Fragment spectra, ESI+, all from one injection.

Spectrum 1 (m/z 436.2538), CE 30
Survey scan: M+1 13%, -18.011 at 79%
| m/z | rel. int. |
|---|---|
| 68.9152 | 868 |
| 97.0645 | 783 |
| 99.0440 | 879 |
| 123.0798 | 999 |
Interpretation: Ion formula probably C20H38NO9+. The call may need more than this one scan. (p = 0.65). RT 1687 s.

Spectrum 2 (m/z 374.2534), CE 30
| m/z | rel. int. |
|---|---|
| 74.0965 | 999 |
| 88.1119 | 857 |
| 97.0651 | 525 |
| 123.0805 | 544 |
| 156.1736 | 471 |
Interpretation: Ion formula probably C19H36NO6+. A better scan would help confirm this. (p = 0.85) The spectrum may be mixed. RT 1687 s.

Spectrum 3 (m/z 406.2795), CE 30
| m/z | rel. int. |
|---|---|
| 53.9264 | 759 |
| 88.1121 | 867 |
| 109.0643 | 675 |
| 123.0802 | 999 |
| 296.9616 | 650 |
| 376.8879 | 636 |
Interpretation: Ion formula probably C20H40NO7+. A better scan would help confirm this. (p = 0.83) The spectrum may be mixed. RT 1688 s.

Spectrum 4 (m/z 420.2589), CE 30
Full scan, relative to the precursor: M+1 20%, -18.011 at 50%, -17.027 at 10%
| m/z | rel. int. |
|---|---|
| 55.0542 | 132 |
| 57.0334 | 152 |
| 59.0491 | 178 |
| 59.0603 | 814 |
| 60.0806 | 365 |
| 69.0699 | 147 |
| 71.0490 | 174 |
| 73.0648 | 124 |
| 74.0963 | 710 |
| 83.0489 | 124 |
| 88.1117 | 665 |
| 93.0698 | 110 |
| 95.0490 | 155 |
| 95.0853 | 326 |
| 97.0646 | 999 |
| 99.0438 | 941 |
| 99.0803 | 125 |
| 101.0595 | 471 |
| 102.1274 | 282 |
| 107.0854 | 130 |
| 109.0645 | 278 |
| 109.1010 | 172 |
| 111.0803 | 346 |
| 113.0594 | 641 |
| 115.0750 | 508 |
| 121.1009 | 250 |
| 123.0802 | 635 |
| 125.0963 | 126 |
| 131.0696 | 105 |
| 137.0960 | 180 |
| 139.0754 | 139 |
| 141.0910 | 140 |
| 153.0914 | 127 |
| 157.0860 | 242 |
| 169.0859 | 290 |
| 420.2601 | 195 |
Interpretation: Fragment formulas: 123.0802 C8H11O+, 115.0750 C6H11O2+, 113.0594 C6H9O2+, 101.0595 C5H9O2+, 99.0438 C5H7O2+, 97.0646 C6H9O+. Ion formula probably C20H38NO8+. (p = 0.88). RT 1689 s.

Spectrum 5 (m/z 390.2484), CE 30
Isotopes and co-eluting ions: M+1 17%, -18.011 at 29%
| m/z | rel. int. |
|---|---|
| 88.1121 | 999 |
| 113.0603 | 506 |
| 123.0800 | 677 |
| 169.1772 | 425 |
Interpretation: Fragment formulas: 123.0800 C8H11O+, 113.0603 C6H9O2+, 88.1121 C5H14N+. Ion formula probably C19H36NO7+. (p = 0.52). RT 1689 s.

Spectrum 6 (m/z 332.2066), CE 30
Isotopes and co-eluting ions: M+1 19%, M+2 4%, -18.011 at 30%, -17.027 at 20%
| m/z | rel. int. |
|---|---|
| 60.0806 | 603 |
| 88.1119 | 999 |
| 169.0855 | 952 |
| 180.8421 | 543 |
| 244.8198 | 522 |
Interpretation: Ion formula probably C16H30NO6+. (p = 0.52). RT 1689 s.

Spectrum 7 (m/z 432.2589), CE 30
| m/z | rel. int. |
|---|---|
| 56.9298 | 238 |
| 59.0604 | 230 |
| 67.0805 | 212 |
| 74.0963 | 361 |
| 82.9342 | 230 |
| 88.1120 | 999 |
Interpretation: Small ions: 88.1120 C5H14N+, 74.0963 C4H12N+, 59.0604 C2H7N2+. The spectrum may be mixed. RT 1689 s.

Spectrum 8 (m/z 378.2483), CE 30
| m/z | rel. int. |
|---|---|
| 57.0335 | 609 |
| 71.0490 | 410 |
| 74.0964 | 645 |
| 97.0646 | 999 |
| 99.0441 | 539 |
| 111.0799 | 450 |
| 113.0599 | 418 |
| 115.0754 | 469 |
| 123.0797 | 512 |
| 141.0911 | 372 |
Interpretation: Peaks explained: 123.0797 C8H11O+, 115.0754 C6H11O2+, 111.0799 C7H11O+, 99.0441 C5H7O2+, 97.0646 C6H9O+, 57.0335 C3H5O+. Ion formula probably C18H36NO7+. (p = 0.86) The spectrum may be mixed. RT 1689 s.

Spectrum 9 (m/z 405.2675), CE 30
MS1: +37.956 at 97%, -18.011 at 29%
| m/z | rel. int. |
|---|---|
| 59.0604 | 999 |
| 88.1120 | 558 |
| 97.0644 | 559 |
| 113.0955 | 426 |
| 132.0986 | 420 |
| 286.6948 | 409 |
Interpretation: Ion formula probably C20H38NO7+. The selected precursor is its M+1 isotope peak. RT 1689 s.

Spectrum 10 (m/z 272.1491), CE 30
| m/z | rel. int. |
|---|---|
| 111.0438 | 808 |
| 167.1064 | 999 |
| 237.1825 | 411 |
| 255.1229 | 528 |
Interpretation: Peaks explained: 255.1229 C13H19O5+, 167.1064 C10H15O2+, 111.0438 C6H7O2+. Ion formula probably C13H22NO5+. (p = 0.53) The spectrum may be mixed. RT 1689 s.

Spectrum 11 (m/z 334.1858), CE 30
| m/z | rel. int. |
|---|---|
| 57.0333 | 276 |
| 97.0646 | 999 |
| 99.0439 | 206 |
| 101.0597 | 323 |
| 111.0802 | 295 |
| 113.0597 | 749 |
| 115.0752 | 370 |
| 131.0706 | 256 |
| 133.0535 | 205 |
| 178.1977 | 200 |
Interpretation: Assigned ions: 115.0752 C6H11O2+, 113.0597 C6H9O2+, 101.0597 C5H9O2+, 97.0646 C6H9O+. Ion C15H28NO7+, likely [M+NH4]+ of C15H24O7; structure open. (p = 0.79) The spectrum may be mixed. RT 1690 s.

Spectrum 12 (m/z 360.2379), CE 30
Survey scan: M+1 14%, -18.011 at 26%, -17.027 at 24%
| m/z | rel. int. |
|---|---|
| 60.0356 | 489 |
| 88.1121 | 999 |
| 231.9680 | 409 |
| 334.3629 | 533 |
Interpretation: Ion formula probably C18H34NO6+. Much of the strong signal is not assigned to this ion. RT 1690 s.

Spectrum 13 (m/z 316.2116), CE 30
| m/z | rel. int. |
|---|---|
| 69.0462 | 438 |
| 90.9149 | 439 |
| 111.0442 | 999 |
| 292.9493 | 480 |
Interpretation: Ion formula probably C16H30NO5+. Much of the strong signal is not assigned to this ion. The spectrum may be mixed. RT 1690 s.

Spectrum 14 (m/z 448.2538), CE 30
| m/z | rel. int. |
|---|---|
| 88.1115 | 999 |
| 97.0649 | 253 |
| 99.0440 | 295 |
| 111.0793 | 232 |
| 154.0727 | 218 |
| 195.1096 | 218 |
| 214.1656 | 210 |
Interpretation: Small ions: 99.0440 C5H7O2+, 97.0649 C6H9O+, 88.1115 C5H14N+. The spectrum may be mixed. RT 1690 s.

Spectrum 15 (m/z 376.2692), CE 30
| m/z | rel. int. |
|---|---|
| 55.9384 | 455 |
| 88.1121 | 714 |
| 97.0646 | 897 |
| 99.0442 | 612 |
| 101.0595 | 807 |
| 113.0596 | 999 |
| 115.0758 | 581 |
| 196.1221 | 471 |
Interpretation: Fragment formulas: 115.0758 C6H11O2+, 113.0596 C6H9O2+, 101.0595 C5H9O2+, 99.0442 C5H7O2+, 97.0646 C6H9O+, 88.1121 C5H14N+. Ion formula probably C19H38NO6+. (p = 0.68) The spectrum may be mixed. RT 1691 s.

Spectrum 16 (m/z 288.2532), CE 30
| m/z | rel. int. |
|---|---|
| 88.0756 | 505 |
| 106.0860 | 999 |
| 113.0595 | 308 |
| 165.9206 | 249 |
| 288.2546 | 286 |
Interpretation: Fragments: 113.0595 C6H9O2+, 106.0860 C4H12NO2+, 88.0756 C4H10NO+. Likely Lauryl diethanolamide, CCCCCCCCCCCC(=O)N(CCO)CCO or a close isomer (C16H33NO3, [M+H]+). (p = 0.82) The spectrum may be mixed. RT 1691 s.
Possible structures for C16H33NO3 [M+H]+ (probability): Lauryl diethanolamide, CCCCCCCCCCCC(=O)N(CCO)CCO, p=43%; none of these, p=57%

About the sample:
Species: Caenorhabditis elegans
Acquired on: Thermo Orbitrap ID-X Tribrid
Study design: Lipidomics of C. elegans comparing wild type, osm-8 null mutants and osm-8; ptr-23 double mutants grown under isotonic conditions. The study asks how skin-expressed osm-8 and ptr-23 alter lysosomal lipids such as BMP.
Sample: material: whole worms (day 1 adults); medium: NGM plates with OP50, 51 mM NaCl; method: positive mode lipidomics, C18; genotype: wild type; time: day 1 adult
Dataset: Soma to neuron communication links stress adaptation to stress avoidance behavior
